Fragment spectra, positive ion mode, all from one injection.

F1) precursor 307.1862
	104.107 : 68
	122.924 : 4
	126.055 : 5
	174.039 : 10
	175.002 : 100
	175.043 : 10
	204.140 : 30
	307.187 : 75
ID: Best ion formula, uncertain: C13H27N2O6+. This scan alone may not settle the call. tR 0.3 min.

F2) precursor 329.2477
	67.054 : 9 (C5H7+)
	79.054 : 9 (C6H7+)
	81.070 : 9 (C6H9+)
	107.085 : 11 (C8H11+)
	109.101 : 8 (C8H13+)
	117.070 : 11 (C9H9+)
	119.085 : 7 (C9H11+)
	121.101 : 12 (C9H13+)
	131.085 : 7 (C10H11+)
	135.117 : 8 (C10H15+)
	145.102 : 11 (C11H13+)
	157.101 : 8 (C12H13+)
	159.117 : 7 (C12H15+)
	161.133 : 10 (C12H17+)
	173.133 : 10 (C13H17+)
	175.148 : 6 (C13H19+)
	187.147 : 7
	194.877 : 7
	201.162 : 12
	202.996 : 8
	286.079 : 7
	329.248 : 100 (precursor)
ID: Composition C22H33O2+; not identified further. tR 0.1 min.

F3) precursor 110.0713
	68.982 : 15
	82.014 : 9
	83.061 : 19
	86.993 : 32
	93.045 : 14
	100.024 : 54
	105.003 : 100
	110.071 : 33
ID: C5H8N3+; most likely C5H7N3 as [M+H]+. No structure assigned. Much of the strong signal is not assigned to this ion. tR 0.3 min.

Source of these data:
Source given for the study: environmental samples
Instrument: Q Exactive
Sample: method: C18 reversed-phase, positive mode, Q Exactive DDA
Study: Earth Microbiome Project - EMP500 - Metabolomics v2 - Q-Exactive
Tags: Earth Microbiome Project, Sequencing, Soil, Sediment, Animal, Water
